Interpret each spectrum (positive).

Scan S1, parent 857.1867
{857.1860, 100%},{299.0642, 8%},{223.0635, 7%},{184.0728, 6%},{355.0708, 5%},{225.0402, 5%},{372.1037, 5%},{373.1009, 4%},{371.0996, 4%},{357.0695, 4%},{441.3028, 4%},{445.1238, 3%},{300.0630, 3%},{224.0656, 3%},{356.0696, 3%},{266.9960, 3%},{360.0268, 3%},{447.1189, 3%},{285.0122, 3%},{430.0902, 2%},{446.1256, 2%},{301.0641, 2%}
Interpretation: Reads as siloxane background ion. A better scan would help confirm this. (p = 0.93). It comes off at 751 s.

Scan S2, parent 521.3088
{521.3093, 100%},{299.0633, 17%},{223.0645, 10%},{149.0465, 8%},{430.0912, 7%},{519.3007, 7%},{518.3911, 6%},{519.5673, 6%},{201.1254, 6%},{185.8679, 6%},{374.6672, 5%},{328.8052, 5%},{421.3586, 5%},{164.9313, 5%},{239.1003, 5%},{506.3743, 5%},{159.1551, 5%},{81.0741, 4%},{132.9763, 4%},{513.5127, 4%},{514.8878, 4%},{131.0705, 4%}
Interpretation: Low-mass fragments fit 131.0705 C6H11O3+. No formula scored well. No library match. It comes off at 755 s.

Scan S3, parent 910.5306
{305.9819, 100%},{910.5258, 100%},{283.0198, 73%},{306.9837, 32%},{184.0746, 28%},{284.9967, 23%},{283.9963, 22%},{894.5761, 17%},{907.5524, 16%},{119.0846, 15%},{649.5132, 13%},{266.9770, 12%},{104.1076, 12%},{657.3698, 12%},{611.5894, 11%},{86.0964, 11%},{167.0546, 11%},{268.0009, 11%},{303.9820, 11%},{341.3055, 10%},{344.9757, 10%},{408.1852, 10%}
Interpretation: Low-mass fragments fit 119.0846 C9H11+, 104.1076 C5H14NO+, 86.0964 C5H12N+. No formula scored well. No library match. It comes off at 764 s.

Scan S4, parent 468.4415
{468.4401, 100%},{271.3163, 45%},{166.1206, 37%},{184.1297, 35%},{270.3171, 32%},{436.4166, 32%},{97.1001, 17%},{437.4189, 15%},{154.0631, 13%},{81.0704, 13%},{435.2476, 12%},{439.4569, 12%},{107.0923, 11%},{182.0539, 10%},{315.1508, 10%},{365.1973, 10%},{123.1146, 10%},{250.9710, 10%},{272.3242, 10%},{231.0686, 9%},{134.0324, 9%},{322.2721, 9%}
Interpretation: Losses from the precursor: CH4O to 436.4166. Low-mass fragments fit 81.0704 C6H9+. No formula scored well. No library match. It comes off at 765 s.

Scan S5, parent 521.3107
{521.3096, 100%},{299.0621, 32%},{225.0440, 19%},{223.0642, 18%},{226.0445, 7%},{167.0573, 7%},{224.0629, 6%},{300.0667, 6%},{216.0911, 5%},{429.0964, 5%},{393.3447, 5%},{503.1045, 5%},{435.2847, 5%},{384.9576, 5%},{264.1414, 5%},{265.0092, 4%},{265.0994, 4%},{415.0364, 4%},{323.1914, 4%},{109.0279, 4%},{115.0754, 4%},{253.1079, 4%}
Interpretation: Low-mass fragments fit 115.0754 C6H11O2+. No formula scored well. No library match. It comes off at 768 s.

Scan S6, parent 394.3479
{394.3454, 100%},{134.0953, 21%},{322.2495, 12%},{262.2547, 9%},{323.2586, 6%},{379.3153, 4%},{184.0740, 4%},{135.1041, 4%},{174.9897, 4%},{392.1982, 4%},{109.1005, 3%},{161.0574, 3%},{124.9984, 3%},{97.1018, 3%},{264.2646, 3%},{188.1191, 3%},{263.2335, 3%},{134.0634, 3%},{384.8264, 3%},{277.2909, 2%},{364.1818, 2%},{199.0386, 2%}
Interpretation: Ion formula C28H44N+; adduct and structure open. A better scan would help confirm this. It comes off at 770 s.

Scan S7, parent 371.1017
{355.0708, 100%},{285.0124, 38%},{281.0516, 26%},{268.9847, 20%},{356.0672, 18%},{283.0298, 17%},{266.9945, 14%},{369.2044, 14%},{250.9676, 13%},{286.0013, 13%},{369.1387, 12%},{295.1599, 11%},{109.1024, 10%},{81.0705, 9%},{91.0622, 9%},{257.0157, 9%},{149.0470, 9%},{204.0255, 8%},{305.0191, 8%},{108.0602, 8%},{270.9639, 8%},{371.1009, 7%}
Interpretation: Low-mass fragments fit 81.0705 C6H9+. No formula scored well. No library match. It comes off at 771 s.

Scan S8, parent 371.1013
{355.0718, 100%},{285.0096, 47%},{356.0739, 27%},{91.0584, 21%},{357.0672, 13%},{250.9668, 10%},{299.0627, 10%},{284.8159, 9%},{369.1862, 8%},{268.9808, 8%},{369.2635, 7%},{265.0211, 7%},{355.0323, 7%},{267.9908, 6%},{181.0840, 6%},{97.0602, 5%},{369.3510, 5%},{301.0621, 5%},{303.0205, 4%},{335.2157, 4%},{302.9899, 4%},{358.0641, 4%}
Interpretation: Reads as siloxane background ion. (p = 0.95). It comes off at 772 s.

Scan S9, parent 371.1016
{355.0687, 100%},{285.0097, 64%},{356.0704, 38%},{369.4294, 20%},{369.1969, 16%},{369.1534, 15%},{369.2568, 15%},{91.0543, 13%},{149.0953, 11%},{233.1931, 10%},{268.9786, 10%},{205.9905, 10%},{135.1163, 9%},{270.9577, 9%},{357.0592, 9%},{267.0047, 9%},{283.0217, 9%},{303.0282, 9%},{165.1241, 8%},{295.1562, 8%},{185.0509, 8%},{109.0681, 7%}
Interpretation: Low-mass fragments fit 135.1163 C10H15+, 91.0543 C7H7+. No formula scored well. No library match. It comes off at 773 s.

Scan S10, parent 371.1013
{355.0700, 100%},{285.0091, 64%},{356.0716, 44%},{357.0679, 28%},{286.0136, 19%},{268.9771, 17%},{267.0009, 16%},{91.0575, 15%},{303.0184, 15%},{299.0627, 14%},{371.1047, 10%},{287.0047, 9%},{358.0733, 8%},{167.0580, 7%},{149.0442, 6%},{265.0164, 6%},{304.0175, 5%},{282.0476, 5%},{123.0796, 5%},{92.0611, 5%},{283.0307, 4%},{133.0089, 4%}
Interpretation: Reads as siloxane background ion. (p = 0.95). It comes off at 777 s.

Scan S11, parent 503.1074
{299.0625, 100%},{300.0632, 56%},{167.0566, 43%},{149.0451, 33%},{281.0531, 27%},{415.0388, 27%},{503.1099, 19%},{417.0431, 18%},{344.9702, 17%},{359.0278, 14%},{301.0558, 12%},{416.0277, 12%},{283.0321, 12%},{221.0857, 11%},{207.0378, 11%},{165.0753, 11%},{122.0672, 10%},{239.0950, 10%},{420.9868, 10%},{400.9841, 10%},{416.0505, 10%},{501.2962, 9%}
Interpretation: No formula scored well. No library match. It comes off at 778 s.

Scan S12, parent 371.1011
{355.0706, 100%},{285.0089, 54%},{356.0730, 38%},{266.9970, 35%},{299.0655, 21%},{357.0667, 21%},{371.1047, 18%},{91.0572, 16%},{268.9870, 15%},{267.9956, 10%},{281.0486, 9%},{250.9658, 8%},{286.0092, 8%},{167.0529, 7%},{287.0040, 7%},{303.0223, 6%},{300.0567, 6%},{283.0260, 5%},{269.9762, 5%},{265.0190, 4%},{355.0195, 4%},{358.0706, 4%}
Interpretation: Reads as siloxane background ion. (p = 0.95). It comes off at 779 s.

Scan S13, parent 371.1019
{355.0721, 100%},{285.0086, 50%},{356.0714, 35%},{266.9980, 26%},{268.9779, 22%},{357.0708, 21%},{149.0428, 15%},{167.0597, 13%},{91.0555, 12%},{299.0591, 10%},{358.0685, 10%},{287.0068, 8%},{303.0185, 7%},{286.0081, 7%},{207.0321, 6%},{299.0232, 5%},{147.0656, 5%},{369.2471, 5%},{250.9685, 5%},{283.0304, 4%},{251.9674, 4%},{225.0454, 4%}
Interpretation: Reads as siloxane background ion. (p = 0.95). It comes off at 780 s.

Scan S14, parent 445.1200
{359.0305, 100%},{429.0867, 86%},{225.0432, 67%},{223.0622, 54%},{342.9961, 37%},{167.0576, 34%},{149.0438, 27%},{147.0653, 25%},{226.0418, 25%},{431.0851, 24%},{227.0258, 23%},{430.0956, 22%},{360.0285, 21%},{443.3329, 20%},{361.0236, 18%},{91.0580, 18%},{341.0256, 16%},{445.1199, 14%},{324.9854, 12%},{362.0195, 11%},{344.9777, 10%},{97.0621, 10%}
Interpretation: Reads as siloxane background ion. (p = 0.95). It comes off at 782 s.

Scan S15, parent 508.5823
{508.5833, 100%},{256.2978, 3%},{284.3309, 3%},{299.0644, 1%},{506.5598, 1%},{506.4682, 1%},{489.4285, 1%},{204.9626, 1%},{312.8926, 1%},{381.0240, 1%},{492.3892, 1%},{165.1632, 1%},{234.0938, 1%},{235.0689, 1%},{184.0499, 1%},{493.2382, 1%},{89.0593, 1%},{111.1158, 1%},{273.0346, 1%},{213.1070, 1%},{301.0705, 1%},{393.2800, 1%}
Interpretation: Tentative composition C35H74N+. A better scan would help confirm this. It comes off at 784 s.

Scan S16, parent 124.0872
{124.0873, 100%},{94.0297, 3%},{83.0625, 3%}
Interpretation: Ion formula C6H10N3+; adduct and structure open. A better scan would help confirm this. It comes off at 786 s.

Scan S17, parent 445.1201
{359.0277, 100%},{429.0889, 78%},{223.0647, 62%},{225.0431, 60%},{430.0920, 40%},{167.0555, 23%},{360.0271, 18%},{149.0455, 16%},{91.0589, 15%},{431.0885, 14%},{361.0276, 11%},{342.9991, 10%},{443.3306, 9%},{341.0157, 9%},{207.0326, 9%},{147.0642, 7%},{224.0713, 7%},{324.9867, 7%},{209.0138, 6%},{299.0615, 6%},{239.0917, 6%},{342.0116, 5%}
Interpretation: Reads as siloxane background ion. A better scan would help confirm this. (p = 0.93). It comes off at 789 s.

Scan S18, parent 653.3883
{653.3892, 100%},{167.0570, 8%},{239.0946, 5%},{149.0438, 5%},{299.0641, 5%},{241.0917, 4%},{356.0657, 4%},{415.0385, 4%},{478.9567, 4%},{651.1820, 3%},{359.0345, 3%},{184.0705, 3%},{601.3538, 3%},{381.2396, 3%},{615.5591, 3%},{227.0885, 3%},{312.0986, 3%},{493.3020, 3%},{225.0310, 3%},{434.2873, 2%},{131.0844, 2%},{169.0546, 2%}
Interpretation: No formula scored well. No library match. It comes off at 791 s.

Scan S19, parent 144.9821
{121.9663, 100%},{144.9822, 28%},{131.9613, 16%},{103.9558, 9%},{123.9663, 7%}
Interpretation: Reads as inorganic or metal-containing ion. (p = 0.80). It comes off at 795 s.

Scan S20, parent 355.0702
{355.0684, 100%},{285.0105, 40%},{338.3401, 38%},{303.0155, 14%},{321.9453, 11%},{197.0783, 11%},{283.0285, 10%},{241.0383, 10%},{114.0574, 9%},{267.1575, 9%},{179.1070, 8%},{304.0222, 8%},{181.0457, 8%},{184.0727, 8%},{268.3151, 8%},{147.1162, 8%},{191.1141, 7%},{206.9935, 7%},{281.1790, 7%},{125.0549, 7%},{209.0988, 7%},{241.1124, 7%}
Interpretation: Low-mass fragments fit 147.1162 C11H15+. No formula scored well. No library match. It comes off at 798 s.

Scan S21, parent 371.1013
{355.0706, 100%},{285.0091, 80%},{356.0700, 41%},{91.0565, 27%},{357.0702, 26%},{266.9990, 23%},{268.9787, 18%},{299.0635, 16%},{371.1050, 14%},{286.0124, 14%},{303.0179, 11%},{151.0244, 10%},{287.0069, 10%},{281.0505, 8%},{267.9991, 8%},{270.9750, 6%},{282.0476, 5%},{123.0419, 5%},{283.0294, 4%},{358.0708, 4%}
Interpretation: Reads as siloxane background ion. (p = 0.95). It comes off at 798 s.

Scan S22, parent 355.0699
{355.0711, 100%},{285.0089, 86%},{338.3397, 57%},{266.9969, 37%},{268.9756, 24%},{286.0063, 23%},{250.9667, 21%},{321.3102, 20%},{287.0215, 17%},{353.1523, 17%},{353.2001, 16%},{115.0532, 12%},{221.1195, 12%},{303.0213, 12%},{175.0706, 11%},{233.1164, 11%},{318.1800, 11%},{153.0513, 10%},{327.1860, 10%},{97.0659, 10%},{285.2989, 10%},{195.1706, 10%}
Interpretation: No formula scored well. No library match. It comes off at 798 s.

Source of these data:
Mass spectrometer: maXis 4G
This injection: run type: blank
Study: Nobel twin study blood plasma
Tags: blood, serum, twins, NAFLD, Cirrhosis
